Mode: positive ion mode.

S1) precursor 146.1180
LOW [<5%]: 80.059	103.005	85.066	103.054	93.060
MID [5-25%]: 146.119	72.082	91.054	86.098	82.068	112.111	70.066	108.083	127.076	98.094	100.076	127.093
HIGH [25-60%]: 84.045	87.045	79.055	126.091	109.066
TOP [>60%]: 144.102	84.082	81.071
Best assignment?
The ion is C7H16NO2+. (p = 0.95). It comes off at 0.2 min.
Peak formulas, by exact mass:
- 146.119 C7H16NO2+ precursor
- 100.076 C5H10NO+ (loss of C2H6O)
- 87.045 C4H7O2+ (loss of C3H9N)
- 86.098 C5H12N+ (loss of C2H4O2)
- 84.082 C5H10N+ (loss of C2H6O2)
- 84.045 C4H6NO+ (loss of C3H10O)
- 81.071 C6H9+ (loss of CH7NO2)
- 79.055 C6H7+ (loss of CH9NO2)
- 72.082 C4H10N+ (loss of C3H6O2)
- 70.066 C4H8N+ (loss of C3H8O2)

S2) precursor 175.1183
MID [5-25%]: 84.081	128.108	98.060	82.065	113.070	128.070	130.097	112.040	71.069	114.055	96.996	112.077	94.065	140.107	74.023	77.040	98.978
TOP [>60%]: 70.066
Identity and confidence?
[M+H]+ of C6H14N4O2, probably Arginine, NC(N)=NCCCC(N)C(=O)O. Class: Carboxylic acids and derivatives. (p = 0.70). It comes off at 0.3 min.
Peak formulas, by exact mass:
- 130.097 C5H12N3O+ (loss of CH3NO)
- 114.055 C5H8NO2+ (loss of CH7N3)
- 113.070 C5H9N2O+ (loss of CH6N2O)
- 98.060 C5H8NO+ (loss of CH7N3O)
- 84.081 C5H10N+ (loss of CH5N3O2)
- 82.065 C5H8N+ (loss of CH7N3O2)
- 74.023 C2H4NO2+
- 70.066 C4H8N+
Possible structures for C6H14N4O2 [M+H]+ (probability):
- Arginine, NC(N)=NCCCC(N)C(=O)O, p=0.70
- other, p=0.30

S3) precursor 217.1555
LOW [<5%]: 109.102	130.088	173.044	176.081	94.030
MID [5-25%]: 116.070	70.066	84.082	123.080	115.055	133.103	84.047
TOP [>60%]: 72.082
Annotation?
Ion C10H21N2O3+, likely [M+H]+ of C10H20N2O3; structure open. Class: Carboxylic acids and derivatives. A better scan would help confirm this. (p = 0.87). It comes off at 0.4 min.
Peak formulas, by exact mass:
- 130.088 C6H12NO2+ (loss of C4H9NO)
- 116.070 C5H10NO2+
- 115.055 C9H7+
- 109.102 C8H13+
- 94.030 C5H4NO+
- 84.082 C5H10N+
- 72.082 C4H10N+
- 70.066 C4H8N+
Possible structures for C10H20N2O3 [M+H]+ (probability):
- Valylvaline, CC(C)C(N)C(=O)NC(C(=O)O)C(C)C, p=0.13
- other, p=0.87

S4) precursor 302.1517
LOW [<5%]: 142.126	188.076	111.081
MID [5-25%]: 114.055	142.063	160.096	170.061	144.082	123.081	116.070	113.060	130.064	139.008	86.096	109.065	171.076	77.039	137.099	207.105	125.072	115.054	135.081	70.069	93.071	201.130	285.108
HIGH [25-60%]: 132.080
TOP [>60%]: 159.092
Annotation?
Likely trp-pro, NC(Cc1c[nH]c2ccccc12)C(=O)N1CCCC1C(=O)O or a close isomer (C16H19N3O3, [M+H]+). Class: Carboxylic acids and derivatives. (p = 0.81). It comes off at 3.3 min.
Peak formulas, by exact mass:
- 171.076 C7H11N2O3+
- 170.061 C11H8NO+
- 159.092 C10H11N2+
- 144.082 C10H10N+
- 135.081 C9H11O+
- 132.080 C9H10N+
- 125.072 C6H9N2O+
- 116.070 C5H10NO2+
- 115.054 C9H7+
- 114.055 C5H8NO2+
- 113.060 C6H9O2+
- 111.081 C7H11O+
- 109.065 C7H9O+
- 93.071 C7H9+
- 86.096 C5H12N+
- 77.039 C6H5+
Possible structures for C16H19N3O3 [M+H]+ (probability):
- trp-pro, NC(Cc1c[nH]c2ccccc12)C(=O)N1CCCC1C(=O)O, p=0.81
- other, p=0.19

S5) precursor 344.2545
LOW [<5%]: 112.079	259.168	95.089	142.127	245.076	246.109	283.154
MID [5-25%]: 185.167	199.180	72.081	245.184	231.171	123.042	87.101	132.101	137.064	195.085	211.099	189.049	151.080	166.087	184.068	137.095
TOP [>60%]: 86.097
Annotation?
[M+H]+ of C17H33N3O4; a weak lead is Leu-Leu-Val, CC(C)CC(N)C(=O)NC(CC(C)C)C(=O)NC(C(=O)O)C(C)C or something close to it. (p = 0.50). It comes off at 3.6 min.
Peak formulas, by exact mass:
- 259.168 C12H23N2O4+ (loss of C5H11N)
- 231.171 C11H23N2O3+
- 199.180 C11H23N2O+
- 185.167 C10H21N2O+
- 166.087 C9H12NO2+
- 132.101 C6H14NO2+
- 86.097 C5H12N+
- 72.081 C4H10N+

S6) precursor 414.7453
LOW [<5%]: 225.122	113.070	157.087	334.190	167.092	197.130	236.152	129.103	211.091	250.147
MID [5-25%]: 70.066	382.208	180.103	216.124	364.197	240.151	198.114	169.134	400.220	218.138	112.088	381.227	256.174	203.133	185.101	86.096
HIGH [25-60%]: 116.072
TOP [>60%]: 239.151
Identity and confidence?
Low-mass fragments fit 116.072 C5H10NO2+, 86.096 C5H12N+, 70.066 C4H8N+. Often a marker: 70.066 (proline immonium); isomers are possible. No formula scored well. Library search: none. It comes off at 3.6 min.

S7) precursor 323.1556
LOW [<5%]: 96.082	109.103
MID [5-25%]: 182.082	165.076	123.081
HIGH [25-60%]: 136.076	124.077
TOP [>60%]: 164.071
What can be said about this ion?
Candidate ion formulas, none certain: C11H23N4O7+ 0.25. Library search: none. It comes off at 3.7 min.

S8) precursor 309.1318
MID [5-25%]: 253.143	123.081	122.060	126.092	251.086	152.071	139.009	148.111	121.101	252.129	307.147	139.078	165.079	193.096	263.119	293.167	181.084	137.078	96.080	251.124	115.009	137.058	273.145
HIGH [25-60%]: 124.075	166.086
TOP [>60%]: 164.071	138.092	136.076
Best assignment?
No formula scored well. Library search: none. It comes off at 3.9 min.

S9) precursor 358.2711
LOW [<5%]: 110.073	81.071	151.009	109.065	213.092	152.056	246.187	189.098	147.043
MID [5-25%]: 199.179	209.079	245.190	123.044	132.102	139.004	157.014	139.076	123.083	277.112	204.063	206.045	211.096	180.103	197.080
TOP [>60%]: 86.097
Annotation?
Low-mass fragments fit 86.097 C5H12N+. Often a marker: 86.097 (leucine or isoleucine immonium); isomers are possible. Candidate ion formulas, none certain: C18H36N3O4+ 0.14. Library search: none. It comes off at 4.0 min.

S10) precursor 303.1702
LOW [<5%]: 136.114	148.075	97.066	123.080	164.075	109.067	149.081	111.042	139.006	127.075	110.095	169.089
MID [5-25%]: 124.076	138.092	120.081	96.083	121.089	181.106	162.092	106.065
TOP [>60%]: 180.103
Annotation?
Tentative composition C17H23N2O3+. (p = 0.53). It comes off at 4.3 min.
Peak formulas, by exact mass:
- 180.103 C10H14NO2+
- 162.092 C10H12NO+
- 138.092 C8H12NO+
- 124.076 C7H10NO+
- 120.081 C8H10N+
- 106.065 C7H8N+
- 96.083 C6H10N+

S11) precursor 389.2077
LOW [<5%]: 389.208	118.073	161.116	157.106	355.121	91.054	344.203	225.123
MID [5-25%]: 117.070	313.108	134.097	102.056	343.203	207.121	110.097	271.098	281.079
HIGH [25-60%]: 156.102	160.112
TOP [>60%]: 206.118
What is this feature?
Likely CC(NC(CCc1ccccc1)C(=O)O)C(=O)N1C(C(=O)O)CC2CCCC21 or a close isomer (C21H28N2O5, [M+H]+). Class: Carboxylic acids and derivatives. (p = 0.72). It comes off at 4.4 min.
Peak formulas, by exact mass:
- 389.208 C21H29N2O5+ precursor
- 343.203 C20H27N2O3+ (loss of CH2O2)
- 271.098 C16H15O4+
- 206.118 C12H16NO2+
- 160.112 C11H14N+
- 156.102 C8H14NO2+
- 134.097 C9H12N+
- 117.070 C9H9+
- 110.097 C7H12N+
- 102.056 C4H8NO2+
Possible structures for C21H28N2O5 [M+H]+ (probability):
- CC(NC(CCc1ccccc1)C(=O)O)C(=O)N1C(C(=O)O)CC2CCCC21, p=0.72
- zabiciprilat, CC(NC(CCc1ccccc1)C(=O)O)C(=O)N1C2CCC(CC2)C1C(=O)O, p=0.10
- other, p=0.18

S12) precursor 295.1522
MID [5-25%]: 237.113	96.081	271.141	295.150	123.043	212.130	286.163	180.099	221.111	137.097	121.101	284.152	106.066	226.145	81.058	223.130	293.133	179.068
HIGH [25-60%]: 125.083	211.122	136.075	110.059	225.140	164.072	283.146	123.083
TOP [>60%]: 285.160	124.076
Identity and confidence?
Low-mass fragments fit 106.066 C7H8N+. No formula scored well. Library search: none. It comes off at 4.6 min.

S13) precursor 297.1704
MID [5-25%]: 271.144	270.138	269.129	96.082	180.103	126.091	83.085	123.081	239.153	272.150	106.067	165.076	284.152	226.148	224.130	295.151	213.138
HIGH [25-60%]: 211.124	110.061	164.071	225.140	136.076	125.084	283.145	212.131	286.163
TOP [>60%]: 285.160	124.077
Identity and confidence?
Low-mass fragments fit 96.082 C6H10N+, 83.085 C6H11+. No formula scored well. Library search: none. It comes off at 4.7 min.

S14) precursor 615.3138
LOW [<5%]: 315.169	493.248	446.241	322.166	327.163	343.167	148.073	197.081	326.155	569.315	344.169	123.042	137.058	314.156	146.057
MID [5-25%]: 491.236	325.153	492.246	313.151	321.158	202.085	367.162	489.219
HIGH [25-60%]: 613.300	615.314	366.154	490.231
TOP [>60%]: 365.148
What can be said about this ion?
[M+Na]+ of C33H44N4O6; best candidate, uncertain: Urobilinogen, CCC1=C(C)C(Cc2[nH]c(Cc3[nH]c(CC4NC(=O)C(C)=C4CC)c(C)c3CCC(=O)O)c(CCC(=O)O)c2C)NC1=O. Class: Tetrapyrroles and derivatives. (p = 0.61). It comes off at 4.7 min.
Possible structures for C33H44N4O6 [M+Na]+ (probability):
- Urobilinogen, CCC1=C(C)C(Cc2[nH]c(Cc3[nH]c(CC4NC(=O)C(C)=C4CC)c(C)c3CCC(=O)O)c(CCC(=O)O)c2C)NC1=O, p=0.61
- CCC1=C(C)C(Cc2[nH]c(Cc3[nH]c(CC4NC(=O)C(CC)=C4C)c(C)c3CCC(=O)O)c(CCC(=O)O)c2C)NC1=O, p=0.05
- other, p=0.34

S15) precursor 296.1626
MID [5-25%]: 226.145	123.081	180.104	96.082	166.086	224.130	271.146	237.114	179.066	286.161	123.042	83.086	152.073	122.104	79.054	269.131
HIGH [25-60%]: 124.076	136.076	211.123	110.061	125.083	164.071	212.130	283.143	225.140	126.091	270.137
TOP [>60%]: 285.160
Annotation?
Low-mass fragments fit 96.082 C6H10N+, 83.086 C6H11+. No formula scored well. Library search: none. It comes off at 4.7 min.

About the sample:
Organism listed for the study: Homo sapiens
Acquired on: maXis
Preparation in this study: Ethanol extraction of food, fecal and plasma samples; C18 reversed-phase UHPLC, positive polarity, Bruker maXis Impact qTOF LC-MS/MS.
Extract: ethanol
Method: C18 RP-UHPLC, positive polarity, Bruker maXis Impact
Study: CIAO C18-LC-MS/MS Positive Polarity
